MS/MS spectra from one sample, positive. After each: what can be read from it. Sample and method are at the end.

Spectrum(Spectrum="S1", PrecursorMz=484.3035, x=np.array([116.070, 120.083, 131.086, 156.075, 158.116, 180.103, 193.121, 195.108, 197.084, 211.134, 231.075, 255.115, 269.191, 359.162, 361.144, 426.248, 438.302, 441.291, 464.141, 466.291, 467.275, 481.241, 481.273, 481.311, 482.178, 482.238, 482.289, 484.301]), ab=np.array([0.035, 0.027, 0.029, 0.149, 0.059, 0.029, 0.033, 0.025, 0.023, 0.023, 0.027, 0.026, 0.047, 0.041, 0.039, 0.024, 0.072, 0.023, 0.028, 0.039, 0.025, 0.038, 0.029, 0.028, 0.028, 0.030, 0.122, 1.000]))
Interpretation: Neutral losses: NH3 to 467.275, H2O to 466.291. No formula scored well. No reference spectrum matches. It comes off at 3.9 min.

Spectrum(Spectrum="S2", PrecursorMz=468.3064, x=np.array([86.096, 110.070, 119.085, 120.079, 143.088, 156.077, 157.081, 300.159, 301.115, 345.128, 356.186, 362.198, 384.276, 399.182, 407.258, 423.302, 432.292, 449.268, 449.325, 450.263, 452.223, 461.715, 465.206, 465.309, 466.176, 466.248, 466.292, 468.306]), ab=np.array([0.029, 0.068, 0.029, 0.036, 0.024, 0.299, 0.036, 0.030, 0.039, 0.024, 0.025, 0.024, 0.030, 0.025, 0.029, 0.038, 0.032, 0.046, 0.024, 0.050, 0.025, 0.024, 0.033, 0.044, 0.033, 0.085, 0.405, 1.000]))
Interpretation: Best ion formula, uncertain: C24H42N3O6+. This scan alone may not settle the call. It comes off at 4.0 min.

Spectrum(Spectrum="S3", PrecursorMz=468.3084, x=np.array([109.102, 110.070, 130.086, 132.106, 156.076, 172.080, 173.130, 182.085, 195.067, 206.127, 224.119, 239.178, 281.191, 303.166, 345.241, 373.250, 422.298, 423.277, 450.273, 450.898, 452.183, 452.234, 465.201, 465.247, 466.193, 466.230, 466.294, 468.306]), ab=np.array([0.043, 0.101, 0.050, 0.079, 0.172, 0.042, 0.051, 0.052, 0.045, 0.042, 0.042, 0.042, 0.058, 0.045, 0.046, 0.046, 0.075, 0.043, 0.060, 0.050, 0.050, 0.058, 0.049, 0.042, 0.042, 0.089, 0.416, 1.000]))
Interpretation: Best ion formula, uncertain: C24H42N3O6+. This scan alone may not settle the call. It comes off at 4.0 min.

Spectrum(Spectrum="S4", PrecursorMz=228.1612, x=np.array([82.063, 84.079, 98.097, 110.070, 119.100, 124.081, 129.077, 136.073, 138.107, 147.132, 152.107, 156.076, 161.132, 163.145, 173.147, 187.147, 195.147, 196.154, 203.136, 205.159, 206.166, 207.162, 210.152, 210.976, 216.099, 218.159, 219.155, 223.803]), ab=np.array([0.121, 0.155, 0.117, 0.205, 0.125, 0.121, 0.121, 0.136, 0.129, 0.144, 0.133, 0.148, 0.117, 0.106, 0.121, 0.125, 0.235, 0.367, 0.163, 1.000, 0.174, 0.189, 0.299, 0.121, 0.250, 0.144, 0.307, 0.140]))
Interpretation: Best ion formula, uncertain: C12H22NO3+. This scan alone may not settle the call. Some main peaks are unassigned, so the spectrum may be mixed. It comes off at 4.2 min.

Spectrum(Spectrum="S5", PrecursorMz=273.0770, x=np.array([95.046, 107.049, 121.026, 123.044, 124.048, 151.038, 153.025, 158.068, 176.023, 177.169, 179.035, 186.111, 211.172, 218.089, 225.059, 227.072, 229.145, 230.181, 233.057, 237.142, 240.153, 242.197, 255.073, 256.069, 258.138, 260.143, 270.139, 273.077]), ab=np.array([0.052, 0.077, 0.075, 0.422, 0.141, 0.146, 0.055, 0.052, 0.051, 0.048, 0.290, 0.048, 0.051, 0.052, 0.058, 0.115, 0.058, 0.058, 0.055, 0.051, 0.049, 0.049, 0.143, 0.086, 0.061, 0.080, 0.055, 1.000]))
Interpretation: By mass alone: 123.044 C7H7O2+, 107.049 C7H7O+. No formula scored well. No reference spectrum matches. It comes off at 4.2 min.

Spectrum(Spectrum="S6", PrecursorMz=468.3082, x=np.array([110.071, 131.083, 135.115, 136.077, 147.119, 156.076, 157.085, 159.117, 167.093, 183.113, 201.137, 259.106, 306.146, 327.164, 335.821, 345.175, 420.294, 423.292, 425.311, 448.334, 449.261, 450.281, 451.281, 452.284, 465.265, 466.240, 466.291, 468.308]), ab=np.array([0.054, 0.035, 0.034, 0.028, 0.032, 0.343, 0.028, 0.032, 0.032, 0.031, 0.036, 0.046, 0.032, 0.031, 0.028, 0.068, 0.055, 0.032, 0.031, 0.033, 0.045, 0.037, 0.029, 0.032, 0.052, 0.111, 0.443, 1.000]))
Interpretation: Best ion formula, uncertain: C24H42N3O6+. It comes off at 3.9 min.

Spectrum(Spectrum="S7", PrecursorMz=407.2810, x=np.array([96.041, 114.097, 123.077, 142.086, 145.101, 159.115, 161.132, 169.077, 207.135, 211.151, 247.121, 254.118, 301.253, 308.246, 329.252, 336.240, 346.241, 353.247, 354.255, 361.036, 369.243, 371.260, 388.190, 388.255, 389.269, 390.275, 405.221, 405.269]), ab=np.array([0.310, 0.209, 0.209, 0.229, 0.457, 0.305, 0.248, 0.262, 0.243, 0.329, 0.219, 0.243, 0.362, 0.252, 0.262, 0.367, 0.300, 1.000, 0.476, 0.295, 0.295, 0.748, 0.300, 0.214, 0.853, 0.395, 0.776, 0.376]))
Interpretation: Ion C24H39O5+, likely [M+H]+ of C24H38O5; structure open. It comes off at 4.2 min.

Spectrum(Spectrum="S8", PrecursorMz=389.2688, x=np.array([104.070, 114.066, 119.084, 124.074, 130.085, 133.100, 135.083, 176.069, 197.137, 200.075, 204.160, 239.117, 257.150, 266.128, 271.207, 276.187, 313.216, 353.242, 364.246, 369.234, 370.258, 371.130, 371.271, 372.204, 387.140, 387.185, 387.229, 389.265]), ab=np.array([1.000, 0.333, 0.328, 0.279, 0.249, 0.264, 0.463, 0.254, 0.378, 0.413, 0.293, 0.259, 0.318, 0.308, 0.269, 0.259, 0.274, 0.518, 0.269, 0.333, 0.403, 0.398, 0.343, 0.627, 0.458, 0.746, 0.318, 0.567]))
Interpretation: By mass alone: 104.070 C4H10NO2+. No formula scored well. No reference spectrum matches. It comes off at 3.9 min.

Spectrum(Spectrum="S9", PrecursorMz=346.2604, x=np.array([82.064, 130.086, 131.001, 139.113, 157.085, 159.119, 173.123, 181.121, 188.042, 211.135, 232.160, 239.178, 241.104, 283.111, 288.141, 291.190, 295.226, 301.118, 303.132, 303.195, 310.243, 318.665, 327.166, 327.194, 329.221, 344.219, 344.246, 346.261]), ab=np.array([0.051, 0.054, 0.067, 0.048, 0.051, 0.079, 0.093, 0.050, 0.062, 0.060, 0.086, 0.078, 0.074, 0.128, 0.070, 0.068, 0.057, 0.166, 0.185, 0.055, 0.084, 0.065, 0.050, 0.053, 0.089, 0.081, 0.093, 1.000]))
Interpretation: By mass alone: 130.086 C6H12NO2+. No formula scored well. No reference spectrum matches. It comes off at 4.2 min.

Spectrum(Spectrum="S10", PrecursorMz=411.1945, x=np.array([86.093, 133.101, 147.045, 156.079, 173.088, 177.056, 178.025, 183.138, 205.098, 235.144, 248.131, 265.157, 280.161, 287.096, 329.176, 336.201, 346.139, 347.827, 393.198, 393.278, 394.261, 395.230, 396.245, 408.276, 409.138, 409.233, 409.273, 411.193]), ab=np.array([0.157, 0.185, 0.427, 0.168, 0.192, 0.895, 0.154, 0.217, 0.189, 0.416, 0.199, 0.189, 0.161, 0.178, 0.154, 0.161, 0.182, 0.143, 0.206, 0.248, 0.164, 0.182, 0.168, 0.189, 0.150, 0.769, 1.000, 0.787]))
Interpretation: Best ion formula, uncertain: C23H27N2O5+. This scan alone may not settle the call. It comes off at 4.0 min.

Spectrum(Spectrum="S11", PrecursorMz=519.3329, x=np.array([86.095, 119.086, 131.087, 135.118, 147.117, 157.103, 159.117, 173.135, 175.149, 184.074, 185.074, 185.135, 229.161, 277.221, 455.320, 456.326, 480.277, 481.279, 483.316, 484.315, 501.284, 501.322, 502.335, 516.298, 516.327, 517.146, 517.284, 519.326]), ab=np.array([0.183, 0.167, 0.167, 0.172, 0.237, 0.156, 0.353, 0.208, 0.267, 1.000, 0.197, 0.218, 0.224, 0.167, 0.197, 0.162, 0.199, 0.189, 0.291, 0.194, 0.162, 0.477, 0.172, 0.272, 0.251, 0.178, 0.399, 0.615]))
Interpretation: By mass alone: 159.117 C12H15+, 147.117 C11H15+. No formula scored well. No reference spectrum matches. It comes off at 4.2 min.

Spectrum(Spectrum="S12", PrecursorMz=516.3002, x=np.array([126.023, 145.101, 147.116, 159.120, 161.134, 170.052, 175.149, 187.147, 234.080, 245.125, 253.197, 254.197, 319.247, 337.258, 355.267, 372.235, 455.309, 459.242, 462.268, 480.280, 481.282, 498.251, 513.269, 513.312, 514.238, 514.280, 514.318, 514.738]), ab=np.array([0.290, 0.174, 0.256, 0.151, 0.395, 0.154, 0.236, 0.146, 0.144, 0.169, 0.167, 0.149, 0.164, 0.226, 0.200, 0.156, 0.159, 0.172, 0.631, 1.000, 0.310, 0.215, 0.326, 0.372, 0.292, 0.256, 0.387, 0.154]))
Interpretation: Composition C26H46NO7S+; not identified further. It comes off at 4.0 min.

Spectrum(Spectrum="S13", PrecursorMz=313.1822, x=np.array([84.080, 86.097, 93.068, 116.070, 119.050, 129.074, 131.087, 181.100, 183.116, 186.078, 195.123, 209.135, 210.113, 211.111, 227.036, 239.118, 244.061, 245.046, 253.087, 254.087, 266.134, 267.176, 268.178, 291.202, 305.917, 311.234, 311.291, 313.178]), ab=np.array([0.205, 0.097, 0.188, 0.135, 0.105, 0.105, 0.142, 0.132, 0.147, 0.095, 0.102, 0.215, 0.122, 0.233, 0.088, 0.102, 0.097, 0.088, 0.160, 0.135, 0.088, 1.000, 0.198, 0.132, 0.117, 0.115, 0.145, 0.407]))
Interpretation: Neutral losses: CH2O2 to 267.176. By mass alone: 116.070 C5H10NO2+. No formula scored well. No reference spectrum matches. It comes off at 4.1 min.

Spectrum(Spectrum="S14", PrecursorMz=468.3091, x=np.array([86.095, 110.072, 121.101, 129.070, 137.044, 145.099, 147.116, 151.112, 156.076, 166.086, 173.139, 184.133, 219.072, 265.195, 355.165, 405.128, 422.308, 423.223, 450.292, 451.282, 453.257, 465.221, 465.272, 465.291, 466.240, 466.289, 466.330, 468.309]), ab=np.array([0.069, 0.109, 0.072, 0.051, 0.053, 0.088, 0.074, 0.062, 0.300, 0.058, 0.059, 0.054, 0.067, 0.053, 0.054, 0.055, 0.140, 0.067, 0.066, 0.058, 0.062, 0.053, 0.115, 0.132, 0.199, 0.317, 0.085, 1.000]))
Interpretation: By mass alone: 173.139 C7H17N4O+, 156.076 C6H10N3O2+, 151.112 C10H15O+, 147.116 C11H15+, 129.070 C10H9+, 121.101 C9H13+. No formula scored well. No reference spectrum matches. It comes off at 4.2 min.

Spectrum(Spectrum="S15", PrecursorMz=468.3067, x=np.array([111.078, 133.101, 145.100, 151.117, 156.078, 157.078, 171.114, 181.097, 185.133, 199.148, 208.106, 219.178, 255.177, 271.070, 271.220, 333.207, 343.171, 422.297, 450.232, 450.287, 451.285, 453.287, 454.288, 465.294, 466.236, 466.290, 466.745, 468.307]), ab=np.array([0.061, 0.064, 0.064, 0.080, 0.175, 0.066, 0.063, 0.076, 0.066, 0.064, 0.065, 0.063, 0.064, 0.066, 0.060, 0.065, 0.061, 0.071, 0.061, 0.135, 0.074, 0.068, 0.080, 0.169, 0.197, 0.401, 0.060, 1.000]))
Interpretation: By mass alone: 133.101 C10H13+. No formula scored well. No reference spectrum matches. It comes off at 4.2 min.

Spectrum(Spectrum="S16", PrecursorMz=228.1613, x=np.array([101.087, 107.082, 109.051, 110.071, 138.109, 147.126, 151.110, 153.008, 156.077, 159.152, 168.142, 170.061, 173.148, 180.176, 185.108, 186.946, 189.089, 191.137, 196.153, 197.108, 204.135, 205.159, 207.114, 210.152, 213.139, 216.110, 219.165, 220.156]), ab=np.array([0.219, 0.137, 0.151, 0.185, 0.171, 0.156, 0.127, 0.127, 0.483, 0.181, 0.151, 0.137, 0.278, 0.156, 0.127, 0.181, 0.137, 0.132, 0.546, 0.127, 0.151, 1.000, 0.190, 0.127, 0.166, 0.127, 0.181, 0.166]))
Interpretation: Best ion formula, uncertain: C12H22NO3+. This scan alone may not settle the call. Some main peaks are unassigned, so the spectrum may be mixed. It comes off at 4.2 min.

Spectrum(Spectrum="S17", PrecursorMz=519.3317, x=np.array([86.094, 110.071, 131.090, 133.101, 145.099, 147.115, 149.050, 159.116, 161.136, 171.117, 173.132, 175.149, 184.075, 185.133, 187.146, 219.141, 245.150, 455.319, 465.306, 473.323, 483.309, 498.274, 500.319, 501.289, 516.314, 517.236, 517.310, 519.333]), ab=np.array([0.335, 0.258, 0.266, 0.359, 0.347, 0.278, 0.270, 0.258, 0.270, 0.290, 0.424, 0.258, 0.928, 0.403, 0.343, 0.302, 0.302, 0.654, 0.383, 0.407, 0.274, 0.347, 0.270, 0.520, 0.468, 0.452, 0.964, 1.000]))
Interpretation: Neutral losses: 2 H2O to 483.309, CH2O2 to 473.323. By mass alone: 173.132 C13H17+, 171.117 C13H15+, 159.116 C12H15+, 133.101 C10H13+, 110.071 C5H8N3+. Possible markers: 110.071 (histidine immonium). No formula scored well. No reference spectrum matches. It comes off at 4.2 min.

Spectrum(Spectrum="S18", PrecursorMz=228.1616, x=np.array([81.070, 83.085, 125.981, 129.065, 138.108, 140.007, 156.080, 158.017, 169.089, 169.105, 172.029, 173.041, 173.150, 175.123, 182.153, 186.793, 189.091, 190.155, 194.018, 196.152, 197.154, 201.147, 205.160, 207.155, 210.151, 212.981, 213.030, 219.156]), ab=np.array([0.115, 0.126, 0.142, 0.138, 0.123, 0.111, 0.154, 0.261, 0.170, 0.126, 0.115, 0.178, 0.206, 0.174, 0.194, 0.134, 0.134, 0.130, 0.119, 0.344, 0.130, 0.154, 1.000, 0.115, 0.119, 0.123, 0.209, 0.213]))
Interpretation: Neutral losses: H2O to 210.151. By mass alone: 81.070 C6H9+. No formula scored well. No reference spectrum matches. It comes off at 4.1 min.

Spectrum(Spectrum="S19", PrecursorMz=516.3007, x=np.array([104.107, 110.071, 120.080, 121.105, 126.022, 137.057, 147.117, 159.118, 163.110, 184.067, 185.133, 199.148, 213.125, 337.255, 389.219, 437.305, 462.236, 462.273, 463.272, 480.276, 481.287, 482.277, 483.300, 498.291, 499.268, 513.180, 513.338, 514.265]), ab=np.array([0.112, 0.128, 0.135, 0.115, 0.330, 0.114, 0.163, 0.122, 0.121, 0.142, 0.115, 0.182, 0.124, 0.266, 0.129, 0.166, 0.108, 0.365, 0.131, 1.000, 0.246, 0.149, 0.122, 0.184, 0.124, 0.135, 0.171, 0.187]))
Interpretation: Ion C26H46NO7S+, likely [M+H]+ of C26H45NO7S; structure open. It comes off at 4.1 min.

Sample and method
Sample origin: Mus musculus
Mass spectrometer: maXis
Study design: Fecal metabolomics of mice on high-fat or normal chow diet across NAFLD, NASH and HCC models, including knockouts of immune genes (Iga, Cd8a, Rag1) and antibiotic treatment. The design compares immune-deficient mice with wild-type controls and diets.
Antibiotics: none
Health: no IgA
Time: 6 months
Strain: C57Bl/6
Method: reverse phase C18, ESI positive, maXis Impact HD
Extract: ethanol-water (9:1)
Genotype: Iga knockout
Material: feces
Treatment: normal chow diet
Project: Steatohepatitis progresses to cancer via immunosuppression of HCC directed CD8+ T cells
